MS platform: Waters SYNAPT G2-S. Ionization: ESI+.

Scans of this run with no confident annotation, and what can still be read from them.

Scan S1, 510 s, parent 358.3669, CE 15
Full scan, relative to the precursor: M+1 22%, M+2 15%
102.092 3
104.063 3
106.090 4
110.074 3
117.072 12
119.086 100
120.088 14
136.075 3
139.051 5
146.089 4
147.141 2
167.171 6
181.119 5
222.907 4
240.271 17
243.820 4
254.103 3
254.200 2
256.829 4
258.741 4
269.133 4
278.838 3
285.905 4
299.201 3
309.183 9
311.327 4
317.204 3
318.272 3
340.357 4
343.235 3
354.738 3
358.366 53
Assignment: Tentative composition C22H48NO2+. A better scan would help confirm this.

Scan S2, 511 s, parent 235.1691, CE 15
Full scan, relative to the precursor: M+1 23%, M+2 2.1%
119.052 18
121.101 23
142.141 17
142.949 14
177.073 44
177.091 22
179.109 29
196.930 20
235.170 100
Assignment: Tentative composition C15H23O2+.

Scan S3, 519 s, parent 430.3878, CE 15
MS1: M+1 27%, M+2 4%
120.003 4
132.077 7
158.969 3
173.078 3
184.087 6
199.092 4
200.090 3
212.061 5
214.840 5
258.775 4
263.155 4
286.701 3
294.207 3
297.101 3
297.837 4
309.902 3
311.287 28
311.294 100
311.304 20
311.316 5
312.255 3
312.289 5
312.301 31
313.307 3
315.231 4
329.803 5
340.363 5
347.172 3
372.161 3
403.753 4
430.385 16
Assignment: [M]+ of C25H52NO4; a weak lead is bis(2-hydroxyethyl)-methyl-(2-octadecanoyloxyethyl)azanium, CCCCCCCCCCCCCCCCCC(=O)OCC[N+](C)(CCO)CCO or something close to it. A better scan would help confirm this. Estimated probability 0.56.
Structure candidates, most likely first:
- bis(2-hydroxyethyl)-methyl-(2-octadecanoyloxyethyl)azanium, CCCCCCCCCCCCCCCCCC(=O)OCC[N+](C)(CCO)CCO as [M]+ (0.56)
- 2-(2-prop-2-enoxyethoxy)ethyl octadecanoate, C=CCOCCOCCOC(=O)CCCCCCCCCCCCCCCCC as [M+NH4]+ (0.03)
- 2-[2-[2-(methylamino)ethoxy]ethoxy]ethyl octadecanoate, CCCCCCCCCCCCCCCCCC(=O)OCCOCCOCCNC as [M+H]+ (0.03)
- none of these (0.38)
Annotated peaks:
- 430.385 C25H52NO4+ (precursor)
- 311.294 C20H39O2+ (C5H13NO2 lost)

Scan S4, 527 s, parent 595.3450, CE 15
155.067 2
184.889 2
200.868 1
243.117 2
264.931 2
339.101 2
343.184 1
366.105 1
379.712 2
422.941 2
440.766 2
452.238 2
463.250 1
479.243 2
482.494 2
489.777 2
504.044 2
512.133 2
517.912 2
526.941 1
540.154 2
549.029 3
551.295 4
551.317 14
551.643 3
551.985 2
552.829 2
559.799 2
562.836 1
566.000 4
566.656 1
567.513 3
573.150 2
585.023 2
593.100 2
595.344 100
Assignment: Reads as multiply charged ion. Another ion of the same compound would help confirm this. Estimated probability 0.90. The spectrum may be mixed.

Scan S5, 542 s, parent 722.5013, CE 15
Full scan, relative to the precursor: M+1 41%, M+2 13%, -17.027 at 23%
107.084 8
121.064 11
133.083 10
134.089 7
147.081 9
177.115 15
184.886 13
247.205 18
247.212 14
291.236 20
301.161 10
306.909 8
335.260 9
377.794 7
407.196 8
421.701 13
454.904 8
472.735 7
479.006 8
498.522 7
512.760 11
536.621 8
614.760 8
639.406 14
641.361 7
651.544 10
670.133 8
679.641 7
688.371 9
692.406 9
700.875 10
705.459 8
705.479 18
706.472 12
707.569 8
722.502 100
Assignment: Tentative composition C37H72NO12+.

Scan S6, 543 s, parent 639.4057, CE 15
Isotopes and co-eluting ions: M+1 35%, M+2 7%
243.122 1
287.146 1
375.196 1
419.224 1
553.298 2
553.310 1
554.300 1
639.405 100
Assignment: [M+Na]+ of C33H60O10; best candidate, uncertain: Nonoxynol-9, CCCCCCCCCc1ccc(OCCOCCOCCOCCOCCOCCOCCOCCOCCO)cc1. Another ion of the same compound would help confirm this. Estimated probability 0.56.
Annotated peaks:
- 639.405 C33H60NaO10+ (precursor)
- 553.298 C27H46NaO10+ (C6H14 lost)
- 419.224 C18H36NaO9+
- 375.196 C16H32NaO8+

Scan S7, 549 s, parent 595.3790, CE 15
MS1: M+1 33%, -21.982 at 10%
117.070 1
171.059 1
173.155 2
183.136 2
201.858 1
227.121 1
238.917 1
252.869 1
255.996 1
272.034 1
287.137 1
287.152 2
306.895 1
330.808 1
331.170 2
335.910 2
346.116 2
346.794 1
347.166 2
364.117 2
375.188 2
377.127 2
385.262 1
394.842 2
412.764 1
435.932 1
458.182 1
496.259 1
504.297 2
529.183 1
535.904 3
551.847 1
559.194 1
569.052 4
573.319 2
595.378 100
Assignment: Tentative composition C31H56NaO9+. Another ion of the same compound would help confirm this.

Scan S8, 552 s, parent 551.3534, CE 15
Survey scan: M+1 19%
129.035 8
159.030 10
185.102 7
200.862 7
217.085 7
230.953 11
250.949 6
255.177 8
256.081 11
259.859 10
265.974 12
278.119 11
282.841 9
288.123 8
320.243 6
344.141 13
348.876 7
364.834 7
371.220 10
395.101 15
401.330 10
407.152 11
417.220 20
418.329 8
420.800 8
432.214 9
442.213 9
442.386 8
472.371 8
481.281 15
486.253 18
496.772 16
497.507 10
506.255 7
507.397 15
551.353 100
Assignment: The ion is C29H52NaO8+. A better scan would help confirm this. Some main peaks are unassigned, so the spectrum may be mixed.

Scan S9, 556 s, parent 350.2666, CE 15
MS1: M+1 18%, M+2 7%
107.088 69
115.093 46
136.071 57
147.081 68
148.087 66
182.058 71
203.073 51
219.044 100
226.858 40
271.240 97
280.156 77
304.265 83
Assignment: Tentative composition C19H37NNaO3+. Another ion of the same compound would help confirm this.

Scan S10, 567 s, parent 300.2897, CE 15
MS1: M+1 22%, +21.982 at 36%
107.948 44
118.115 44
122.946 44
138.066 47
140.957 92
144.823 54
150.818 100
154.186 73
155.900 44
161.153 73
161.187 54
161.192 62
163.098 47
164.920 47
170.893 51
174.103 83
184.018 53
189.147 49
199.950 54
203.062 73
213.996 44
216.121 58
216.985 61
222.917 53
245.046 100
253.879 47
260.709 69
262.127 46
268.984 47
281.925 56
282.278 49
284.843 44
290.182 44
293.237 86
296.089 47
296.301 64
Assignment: Tentative composition C18H38NO2+. Some main peaks are unassigned, so the spectrum may be mixed.

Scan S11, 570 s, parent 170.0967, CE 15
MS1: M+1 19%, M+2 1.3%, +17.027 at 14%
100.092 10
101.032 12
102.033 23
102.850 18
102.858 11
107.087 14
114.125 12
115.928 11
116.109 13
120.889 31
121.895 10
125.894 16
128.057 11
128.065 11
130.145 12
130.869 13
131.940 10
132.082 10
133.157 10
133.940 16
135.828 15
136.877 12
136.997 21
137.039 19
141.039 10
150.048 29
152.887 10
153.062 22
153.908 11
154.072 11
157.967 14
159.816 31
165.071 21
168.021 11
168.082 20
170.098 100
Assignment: The ion is C12H12N+. A better scan would help confirm this. Some main peaks are unassigned, so the spectrum may be mixed.

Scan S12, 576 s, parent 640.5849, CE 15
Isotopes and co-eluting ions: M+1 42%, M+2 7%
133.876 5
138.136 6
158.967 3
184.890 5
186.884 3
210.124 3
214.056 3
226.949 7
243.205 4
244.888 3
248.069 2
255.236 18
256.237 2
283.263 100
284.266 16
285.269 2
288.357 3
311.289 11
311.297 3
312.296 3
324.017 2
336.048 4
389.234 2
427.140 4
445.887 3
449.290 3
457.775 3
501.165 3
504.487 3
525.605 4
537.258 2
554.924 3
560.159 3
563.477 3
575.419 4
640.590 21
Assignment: Tentative composition C39H78NO5+. A better scan would help confirm this. Estimated probability 0.85.
Annotated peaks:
- 640.590 C39H78NO5+ (precursor)
- 283.263 C18H35O2+

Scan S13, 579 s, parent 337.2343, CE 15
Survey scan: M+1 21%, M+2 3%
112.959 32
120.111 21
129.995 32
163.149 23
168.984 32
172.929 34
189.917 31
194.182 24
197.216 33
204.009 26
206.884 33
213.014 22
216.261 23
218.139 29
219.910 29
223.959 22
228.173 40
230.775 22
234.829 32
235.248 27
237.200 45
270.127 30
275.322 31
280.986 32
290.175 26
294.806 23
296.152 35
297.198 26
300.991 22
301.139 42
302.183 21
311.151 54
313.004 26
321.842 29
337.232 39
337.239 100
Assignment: Tentative composition C18H34NaO4+. Another ion of the same compound would help confirm this. Some main peaks are unassigned, so the spectrum may be mixed.

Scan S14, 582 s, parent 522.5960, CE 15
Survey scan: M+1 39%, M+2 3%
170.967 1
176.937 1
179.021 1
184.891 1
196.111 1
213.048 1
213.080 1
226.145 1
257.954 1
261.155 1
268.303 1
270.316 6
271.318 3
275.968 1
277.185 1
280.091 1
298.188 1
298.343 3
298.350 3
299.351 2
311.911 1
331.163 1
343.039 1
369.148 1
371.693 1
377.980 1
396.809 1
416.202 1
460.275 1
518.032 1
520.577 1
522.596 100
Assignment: Tentative composition C36H76N+.

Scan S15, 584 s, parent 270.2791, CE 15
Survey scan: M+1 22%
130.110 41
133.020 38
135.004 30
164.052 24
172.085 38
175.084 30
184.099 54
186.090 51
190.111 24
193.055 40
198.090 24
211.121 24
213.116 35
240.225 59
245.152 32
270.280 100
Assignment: The ion is C17H36NO+. A better scan would help confirm this. Some main peaks are unassigned, so the spectrum may be mixed.

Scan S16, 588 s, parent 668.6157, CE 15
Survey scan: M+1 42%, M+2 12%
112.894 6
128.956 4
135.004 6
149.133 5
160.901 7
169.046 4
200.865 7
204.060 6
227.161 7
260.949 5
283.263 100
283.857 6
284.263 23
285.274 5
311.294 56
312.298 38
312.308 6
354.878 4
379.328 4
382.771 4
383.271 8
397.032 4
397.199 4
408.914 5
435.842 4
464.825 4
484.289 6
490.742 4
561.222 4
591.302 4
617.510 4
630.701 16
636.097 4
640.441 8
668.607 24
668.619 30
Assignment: Tentative composition C41H82NO5+. A better scan would help confirm this. Estimated probability 0.78.
Annotated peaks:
- 668.619 C41H82NO5+ (precursor)
- 311.294 C20H39O2+
- 283.263 C18H35O2+
- 149.133 C11H17+
